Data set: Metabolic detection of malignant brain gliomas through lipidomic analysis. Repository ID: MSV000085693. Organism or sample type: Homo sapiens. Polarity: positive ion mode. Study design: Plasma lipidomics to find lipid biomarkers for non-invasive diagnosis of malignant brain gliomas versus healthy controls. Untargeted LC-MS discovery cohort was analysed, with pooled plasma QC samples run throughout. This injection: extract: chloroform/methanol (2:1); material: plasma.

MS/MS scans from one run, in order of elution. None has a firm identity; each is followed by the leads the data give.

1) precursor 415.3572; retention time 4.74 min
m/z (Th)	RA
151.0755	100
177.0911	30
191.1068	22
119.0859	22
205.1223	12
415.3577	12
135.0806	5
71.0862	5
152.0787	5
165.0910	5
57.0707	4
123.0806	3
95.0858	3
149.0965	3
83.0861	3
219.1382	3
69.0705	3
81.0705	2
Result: Tentative composition C28H47O2+. A better scan would help confirm this.
Annotated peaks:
- 57.0707: C4H9+
- 71.0862: C5H11+
- 119.0859: C9H11+
- 135.0806: C9H11O+
- 151.0755: C9H11O2+
- 165.0910: C10H13O2+
- 177.0911: C11H13O2+
- 191.1068: C12H15O2+
- 205.1223: C13H17O2+
- 415.3577: C28H47O2+ precursor
Ranked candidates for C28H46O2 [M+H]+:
- CC(C)=CCCC(C)CCCC(C)CCCC1(C)CCc2cc(O)c(C)c(C)c2O1, p=19%
- CC(=CCCC1(C)CCc2c(C)c(O)cc(C)c2O1)CCCC(C)CCCC(C)C, p=13%
- not listed, p=68%

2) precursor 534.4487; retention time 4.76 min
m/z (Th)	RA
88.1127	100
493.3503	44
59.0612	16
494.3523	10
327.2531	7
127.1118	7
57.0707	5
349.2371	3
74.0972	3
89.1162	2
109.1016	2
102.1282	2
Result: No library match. Formula: undetermined. Fragments with one fitting formula: 88.1127 C5H14N+, 59.0612 C2H7N2+, 57.0707 C4H9+.

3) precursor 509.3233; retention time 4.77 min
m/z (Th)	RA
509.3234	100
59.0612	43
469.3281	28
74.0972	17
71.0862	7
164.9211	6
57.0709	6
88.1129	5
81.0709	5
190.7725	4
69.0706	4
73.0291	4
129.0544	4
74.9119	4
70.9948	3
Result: Composition C27H50KO6+; not identified further. Another ion of the same compound would help confirm this.

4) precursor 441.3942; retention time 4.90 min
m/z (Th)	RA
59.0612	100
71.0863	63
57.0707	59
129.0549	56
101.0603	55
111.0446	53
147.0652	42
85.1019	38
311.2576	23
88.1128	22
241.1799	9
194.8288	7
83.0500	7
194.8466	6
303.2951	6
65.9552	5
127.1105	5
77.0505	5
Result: Likely formula C27H52O4 ([M+H]+, ion C27H53O4+). Likely class: Fatty Acyls.
Annotated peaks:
- 57.0707: C4H9+
- 71.0863: C5H11+
- 83.0500: C5H7O+
- 85.1019: C6H13+
- 101.0603: C5H9O2+
- 111.0446: C6H7O2+
- 129.0549: C6H9O3+
- 147.0652: C6H11O4+
- 241.1799: C14H25O3+
- 311.2576: C19H35O3+ (loss of C8H18O)
Ranked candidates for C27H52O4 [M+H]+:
- CCCCCCCCCCCCCOC(=O)CCCCC(=O)OCCCCCCCC (in silico), p=14%
- not listed, p=86%

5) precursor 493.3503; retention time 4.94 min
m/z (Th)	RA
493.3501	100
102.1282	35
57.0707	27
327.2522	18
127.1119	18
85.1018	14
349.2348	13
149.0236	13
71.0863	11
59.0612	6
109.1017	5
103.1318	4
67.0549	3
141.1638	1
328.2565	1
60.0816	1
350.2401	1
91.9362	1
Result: Composition C27H50NaO6+; not identified further. Likely class: Glycerolipids.
Annotated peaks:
- 57.0707: C4H9+
- 67.0549: C5H7+
- 71.0863: C5H11+
- 85.1018: C6H13+
- 109.1017: C8H13+
- 127.1119: C8H15O+
- 149.0236: C8H5O3+
- 327.2522: C17H36NaO4+ (loss of C10H14O2)
- 349.2348: C19H34NaO4+ (loss of C8H16O2)
- 493.3501: C27H50NaO6+ precursor

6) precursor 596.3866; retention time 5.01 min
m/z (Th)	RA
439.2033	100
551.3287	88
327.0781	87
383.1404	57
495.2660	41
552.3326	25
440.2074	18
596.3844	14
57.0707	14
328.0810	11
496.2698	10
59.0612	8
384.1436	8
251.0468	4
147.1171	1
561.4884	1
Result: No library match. Formula: undetermined. Fragments with one fitting formula: 59.0612 C2H7N2+, 57.0707 C4H9+.

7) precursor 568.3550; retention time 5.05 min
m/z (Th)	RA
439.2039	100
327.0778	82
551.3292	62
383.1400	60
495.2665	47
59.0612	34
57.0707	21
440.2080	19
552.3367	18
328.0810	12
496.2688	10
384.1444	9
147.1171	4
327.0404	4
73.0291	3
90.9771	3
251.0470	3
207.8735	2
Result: Likely formula C34H47O4P ([M+NH4]+, ion C34H51NO4P+). Likely class: Organic phosphoric acids and derivatives.
Annotated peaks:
- 57.0707: C4H9+
- 147.1171: C11H15+
- 327.0778: C18H16O4P+
- 383.1400: C22H24O4P+ (loss of C12H27N)
- 439.2039: C26H32O4P+ (loss of C8H19N)
- 495.2665: C30H40O4P+ (loss of C4H11N)
- 551.3292: C34H48O4P+ (loss of NH3)
- 552.3367: C34H49O4P+•
Ranked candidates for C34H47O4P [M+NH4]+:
- bis(2,4-ditert-butylphenyl) phenyl phosphate, CC(C)(C)c1ccc(OP(=O)(Oc2ccccc2)Oc2ccc(C(C)(C)C)cc2C(C)(C)C)c(C(C)(C)C)c1, p=44%
- CC(C)(C)c1ccc(OP(=O)(Oc2ccc(C(C)(C)C)cc2)Oc2ccc(C(C)(C)C)cc2C(C)(C)C)cc1 (in silico), p=4%
- not listed, p=52%

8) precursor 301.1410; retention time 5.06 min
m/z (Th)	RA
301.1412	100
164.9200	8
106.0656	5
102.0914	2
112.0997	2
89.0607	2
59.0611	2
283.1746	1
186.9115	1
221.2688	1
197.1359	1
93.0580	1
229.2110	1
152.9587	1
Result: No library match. Formula: undetermined. Fragments with one fitting formula: 106.0656 C7H8N+, 89.0607 C4H9O2+, 59.0611 C2H7N2+. Often a marker: 89.0607 (polyethylene glycol unit); isomers are possible.
